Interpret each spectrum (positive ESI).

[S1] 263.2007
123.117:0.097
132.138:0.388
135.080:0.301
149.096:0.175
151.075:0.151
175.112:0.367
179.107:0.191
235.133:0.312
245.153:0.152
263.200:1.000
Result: Tentative composition C17H27O2+. Retention time: 700 s.
Fragment ions: m/z 123.117 C9H15+ (C8H12O2 lost); m/z 135.080 C9H11O+ (C8H16O lost); m/z 149.096 C10H13O+ (C7H14O lost); m/z 151.075 C9H11O2+ (C8H16 lost); m/z 175.112 C12H15O+ (C5H12O lost); m/z 179.107 C11H15O2+ (C6H12 lost); m/z 263.200 C17H27O2+ (precursor)

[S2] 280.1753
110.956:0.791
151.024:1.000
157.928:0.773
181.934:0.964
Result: Tentative composition C12H26NO6+. Another ion of the same compound would help confirm this. Retention time: 597 s.

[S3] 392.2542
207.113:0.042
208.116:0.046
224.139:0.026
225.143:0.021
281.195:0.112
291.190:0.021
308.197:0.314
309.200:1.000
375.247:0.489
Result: The ion is C21H34N3O4+. A better scan would help confirm this. Some main peaks are unassigned, so the spectrum may be mixed. Retention time: 653 s.

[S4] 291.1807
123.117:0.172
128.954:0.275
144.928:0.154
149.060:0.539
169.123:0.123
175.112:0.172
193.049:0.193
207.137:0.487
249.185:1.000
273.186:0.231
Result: Tentative composition C14H27O6+. Another ion of the same compound would help confirm this. Retention time: 687 s.

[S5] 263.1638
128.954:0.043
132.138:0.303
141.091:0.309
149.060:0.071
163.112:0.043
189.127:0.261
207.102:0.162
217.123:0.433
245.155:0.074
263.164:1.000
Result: C16H23O3+; most likely C16H22O3 as [M+H]+. No structure assigned. Retention time: 559 s.
Fragment ions: m/z 141.091 C8H13O2+ (C8H10O lost); m/z 149.060 C9H9O2+ (C7H14O lost); m/z 163.112 C11H15O+ (C5H8O2 lost); m/z 189.127 C13H17O+ (C3H6O2 lost); m/z 207.102 C12H15O3+ (C4H8 lost); m/z 217.123 C14H17O2+ (C2H6O lost); m/z 263.164 C16H23O3+ (precursor)

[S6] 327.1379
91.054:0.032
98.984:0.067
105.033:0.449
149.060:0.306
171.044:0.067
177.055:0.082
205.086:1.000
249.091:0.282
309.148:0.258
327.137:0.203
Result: Tentative composition C23H19O2+. A better scan would help confirm this. Retention time: 592 s.

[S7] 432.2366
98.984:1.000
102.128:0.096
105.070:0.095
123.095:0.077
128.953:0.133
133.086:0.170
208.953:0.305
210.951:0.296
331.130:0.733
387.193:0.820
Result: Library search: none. No confident formula. By mass alone: 133.086 C6H13O3+, 105.070 C8H9+, 102.128 C6H16N+. Often a marker: 133.086 (polyethylene glycol unit); isomers are possible. Retention time: 557 s.

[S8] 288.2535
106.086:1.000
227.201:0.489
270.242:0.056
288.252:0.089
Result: [M+H]+ of C16H33NO3; a weak lead is Lauryl diethanolamide, CCCCCCCCCCCC(=O)N(CCO)CCO or something close to it. Retention time: 674 s.
Possible structures for C16H33NO3 [M+H]+ (probability): Lauryl diethanolamide, CCCCCCCCCCCC(=O)N(CCO)CCO 67%; something else 33%
Fragment ions: m/z 106.086 C4H12NO2+ (C12H22O lost); m/z 227.201 C14H27O2+ (C2H7NO lost); m/z 270.242 C16H32NO2+ (H2O lost); m/z 288.252 C16H34NO3+ (precursor)

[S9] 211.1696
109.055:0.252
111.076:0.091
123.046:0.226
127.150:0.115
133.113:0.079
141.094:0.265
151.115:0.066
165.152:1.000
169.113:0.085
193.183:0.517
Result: The ion is C13H23O2+. A better scan would help confirm this. Some main peaks are unassigned, so the spectrum may be mixed. Retention time: 640 s.

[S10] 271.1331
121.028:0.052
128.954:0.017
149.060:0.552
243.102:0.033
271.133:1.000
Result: Likely bis(4-ethoxyphenyl)methanone, CCOc1ccc(C(=O)c2ccc(OCC)cc2)cc1 (C17H18O3, [M+H]+). Likely class: Benzene and substituted derivatives. Retention time: 666 s.
Possible structures for C17H18O3 [M+H]+ (probability): bis(4-ethoxyphenyl)methanone, CCOc1ccc(C(=O)c2ccc(OCC)cc2)cc1 75%; bis(3-ethyl-4-hydroxyphenyl)methanone, CCc1cc(C(=O)c2ccc(O)c(CC)c2)ccc1O 3%; something else 22%
Fragment ions: m/z 121.028 C7H5O2+ (C10H14O lost); m/z 149.060 C9H9O2+ (*C(=O)c1ccc(OCC)cc1); m/z 243.102 C15H15O3+ (C2H4 lost); m/z 271.133 C17H19O3+ (precursor)

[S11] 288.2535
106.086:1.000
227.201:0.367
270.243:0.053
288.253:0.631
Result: [M+H]+ of C16H33NO3; a weak lead is Lauryl diethanolamide, CCCCCCCCCCCC(=O)N(CCO)CCO or something close to it. Likely class: Fatty Acyls. Retention time: 613 s.
Possible structures for C16H33NO3 [M+H]+ (probability): Lauryl diethanolamide, CCCCCCCCCCCC(=O)N(CCO)CCO 67%; something else 33%
Fragment ions: m/z 106.086 C4H12NO2+ (C12H22O lost); m/z 227.201 C14H27O2+ (C2H7NO lost); m/z 270.243 C16H32NO2+ (H2O lost); m/z 288.253 C16H34NO3+ (precursor)

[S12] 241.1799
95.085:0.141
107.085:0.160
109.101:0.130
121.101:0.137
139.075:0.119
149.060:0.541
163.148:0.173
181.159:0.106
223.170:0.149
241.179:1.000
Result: The ion is C14H25O3+. Retention time: 567 s.
Fragment ions: m/z 95.085 C7H11+ (C7H14O3 lost); m/z 107.085 C8H11+ (C6H14O3 lost); m/z 109.101 C8H13+ (C6H12O3 lost); m/z 121.101 C9H13+ (C5H12O3 lost); m/z 139.075 C8H11O2+ (C6H14O lost); m/z 163.148 C12H19+ (C2H6O3 lost); m/z 181.159 C12H21O+ (C2H4O2 lost); m/z 223.170 C14H23O2+ (H2O lost); m/z 241.179 C14H25O3+ (precursor)

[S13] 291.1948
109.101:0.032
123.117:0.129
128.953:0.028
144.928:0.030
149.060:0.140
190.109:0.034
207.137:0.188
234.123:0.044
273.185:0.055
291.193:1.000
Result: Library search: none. No confident formula. Mass differences fit H2O to 273.185. By mass alone: 123.117 C9H15+, 109.101 C8H13+. Retention time: 631 s.

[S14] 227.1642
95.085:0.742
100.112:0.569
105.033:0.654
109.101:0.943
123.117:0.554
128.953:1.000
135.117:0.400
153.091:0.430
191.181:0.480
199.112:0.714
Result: Tentative composition C13H23O3+. Retention time: 593 s.
Fragment ions: m/z 95.085 C7H11+ (C6H12O3 lost); m/z 105.033 C7H5O+ (C6H18O2 lost); m/z 109.101 C8H13+ (C5H10O3 lost); m/z 123.117 C9H15+ (C4H8O3 lost); m/z 135.117 C10H15+ (C3H8O3 lost); m/z 153.091 C9H13O2+ (C4H10O lost)

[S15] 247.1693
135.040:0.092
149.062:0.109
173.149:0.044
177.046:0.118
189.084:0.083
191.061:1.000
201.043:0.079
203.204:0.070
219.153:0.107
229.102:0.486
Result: The ion is C16H23O2+. A better scan would help confirm this. Some main peaks are unassigned, so the spectrum may be mixed. Retention time: 559 s.

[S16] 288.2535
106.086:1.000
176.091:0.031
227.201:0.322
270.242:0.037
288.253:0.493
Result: [M+H]+ of C16H33NO3; a weak lead is Lauryl diethanolamide, CCCCCCCCCCCC(=O)N(CCO)CCO or something close to it. Likely class: Fatty Acyls. Retention time: 546 s.
Possible structures for C16H33NO3 [M+H]+ (probability): Lauryl diethanolamide, CCCCCCCCCCCC(=O)N(CCO)CCO 67%; something else 33%
Fragment ions: m/z 106.086 C4H12NO2+ (C12H22O lost); m/z 227.201 C14H27O2+ (C2H7NO lost); m/z 288.253 C16H34NO3+ (precursor)

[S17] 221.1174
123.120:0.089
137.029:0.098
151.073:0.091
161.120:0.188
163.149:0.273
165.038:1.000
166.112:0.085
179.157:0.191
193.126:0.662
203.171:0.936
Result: The ion is C13H17O3+. A better scan would help confirm this. Some main peaks are unassigned, so the spectrum may be mixed. Retention time: 636 s.

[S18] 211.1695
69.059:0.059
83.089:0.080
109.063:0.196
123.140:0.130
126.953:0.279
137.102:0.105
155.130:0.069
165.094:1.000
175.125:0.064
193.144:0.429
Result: The ion is C13H23O2+. A better scan would help confirm this. Some main peaks are unassigned, so the spectrum may be mixed. Retention time: 700 s.

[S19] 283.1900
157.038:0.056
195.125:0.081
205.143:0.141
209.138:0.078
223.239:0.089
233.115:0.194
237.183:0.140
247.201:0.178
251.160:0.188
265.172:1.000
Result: Tentative composition C16H27O4+. A better scan would help confirm this. Some main peaks are unassigned, so the spectrum may be mixed. Retention time: 605 s.

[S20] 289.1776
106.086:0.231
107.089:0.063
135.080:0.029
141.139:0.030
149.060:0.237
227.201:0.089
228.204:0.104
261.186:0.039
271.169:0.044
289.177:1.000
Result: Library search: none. No confident formula. By mass alone: 135.080 C9H11O+. Retention time: 541 s.

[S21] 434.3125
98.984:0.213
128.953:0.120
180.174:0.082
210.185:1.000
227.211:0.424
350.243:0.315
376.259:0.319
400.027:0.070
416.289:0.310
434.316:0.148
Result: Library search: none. No confident formula. Retention time: 586 s.

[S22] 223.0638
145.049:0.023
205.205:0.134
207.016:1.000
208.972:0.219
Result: Reads as siloxane background ion. A better scan would help confirm this. Retention time: 680 s.

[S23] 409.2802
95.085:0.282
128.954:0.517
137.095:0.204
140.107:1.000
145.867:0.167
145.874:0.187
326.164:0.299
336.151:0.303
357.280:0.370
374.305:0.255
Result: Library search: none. No confident formula. By mass alone: 140.107 C8H14NO+, 95.085 C7H11+. Retention time: 602 s.

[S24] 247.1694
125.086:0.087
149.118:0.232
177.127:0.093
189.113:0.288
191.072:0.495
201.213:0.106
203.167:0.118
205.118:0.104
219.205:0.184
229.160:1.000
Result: Tentative composition C16H23O2+. Some main peaks are unassigned, so the spectrum may be mixed. Retention time: 623 s.

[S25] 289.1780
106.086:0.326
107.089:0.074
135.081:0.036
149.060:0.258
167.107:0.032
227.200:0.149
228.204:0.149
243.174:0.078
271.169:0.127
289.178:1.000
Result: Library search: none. No confident formula. By mass alone: 167.107 C10H15O2+, 135.081 C9H11O+. Retention time: 612 s.

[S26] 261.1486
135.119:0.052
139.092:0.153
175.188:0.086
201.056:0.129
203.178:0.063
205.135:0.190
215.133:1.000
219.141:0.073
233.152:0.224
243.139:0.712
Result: Tentative composition C16H21O3+. Some main peaks are unassigned, so the spectrum may be mixed. Retention time: 626 s.

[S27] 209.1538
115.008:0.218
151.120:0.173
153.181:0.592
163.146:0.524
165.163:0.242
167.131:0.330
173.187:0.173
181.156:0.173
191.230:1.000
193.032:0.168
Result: The ion is C13H21O2+. A better scan would help confirm this. Some main peaks are unassigned, so the spectrum may be mixed. Retention time: 628 s.

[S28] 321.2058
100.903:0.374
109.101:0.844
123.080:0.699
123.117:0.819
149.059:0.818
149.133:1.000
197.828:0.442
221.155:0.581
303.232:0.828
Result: C19H29O4+; most likely C19H28O4 as [M+H]+. No structure assigned. Retention time: 701 s.
Fragment ions: m/z 109.101 C8H13+; m/z 123.080 C8H11O+ (C11H18O3 lost); m/z 123.117 C9H15+ (C10H14O4 lost); m/z 149.059 C9H9O2+ (C10H20O2 lost); m/z 149.133 C11H17+ (C8H12O4 lost)

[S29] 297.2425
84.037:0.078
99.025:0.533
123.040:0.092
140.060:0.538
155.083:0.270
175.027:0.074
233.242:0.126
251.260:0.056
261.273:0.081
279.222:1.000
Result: The ion is C18H33O3+. A better scan would help confirm this. Some main peaks are unassigned, so the spectrum may be mixed. Retention time: 631 s.

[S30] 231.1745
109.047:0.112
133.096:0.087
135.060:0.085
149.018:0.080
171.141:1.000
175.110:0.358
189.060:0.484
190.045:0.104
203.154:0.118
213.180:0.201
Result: The ion is C16H23O+. A better scan would help confirm this. Some main peaks are unassigned, so the spectrum may be mixed. Retention time: 596 s.

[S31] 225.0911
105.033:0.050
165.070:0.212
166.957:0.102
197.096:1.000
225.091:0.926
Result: [M+H-H2O]+ of C15H14O3; best candidate, uncertain: methyl 2-hydroxy-2,2-diphenylacetate, COC(=O)C(O)(c1ccccc1)c1ccccc1. Retention time: 548 s.
Possible structures for C15H14O3 [M+H-H2O]+ (probability): methyl 2-hydroxy-2,2-diphenylacetate, COC(=O)C(O)(c1ccccc1)c1ccccc1 51%; something else 49%
Fragment ions: m/z 105.033 C7H5O+ (C8H8O lost); m/z 165.070 C13H9+ (C2H4O2 lost); m/z 197.096 C14H13O+ (CO lost); m/z 225.091 C15H13O2+ (precursor)

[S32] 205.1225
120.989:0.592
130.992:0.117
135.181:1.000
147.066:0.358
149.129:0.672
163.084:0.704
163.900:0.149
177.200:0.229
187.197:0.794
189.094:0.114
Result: The ion is C13H17O2+. A better scan would help confirm this. Some main peaks are unassigned, so the spectrum may be mixed. Retention time: 576 s.

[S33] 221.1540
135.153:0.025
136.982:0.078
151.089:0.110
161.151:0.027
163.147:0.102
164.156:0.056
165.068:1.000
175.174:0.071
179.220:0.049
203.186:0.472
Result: The ion is C14H21O2+. A better scan would help confirm this. Some main peaks are unassigned, so the spectrum may be mixed. Retention time: 697 s.

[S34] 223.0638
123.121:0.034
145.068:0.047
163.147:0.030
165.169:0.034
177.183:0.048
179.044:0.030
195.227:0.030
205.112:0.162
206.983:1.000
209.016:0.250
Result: Reads as siloxane background ion. A better scan would help confirm this. Retention time: 618 s.

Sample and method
Species: Homo sapiens
MS platform: LTQ Orbitrap Velos
Preparation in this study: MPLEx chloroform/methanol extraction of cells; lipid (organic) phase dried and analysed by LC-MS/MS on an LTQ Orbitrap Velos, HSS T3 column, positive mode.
Time: 0 h
Treatment: icMERS-CoV infection
Method: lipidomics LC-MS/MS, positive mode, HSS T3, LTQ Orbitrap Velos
Material: primary lung fibroblasts
Dataset: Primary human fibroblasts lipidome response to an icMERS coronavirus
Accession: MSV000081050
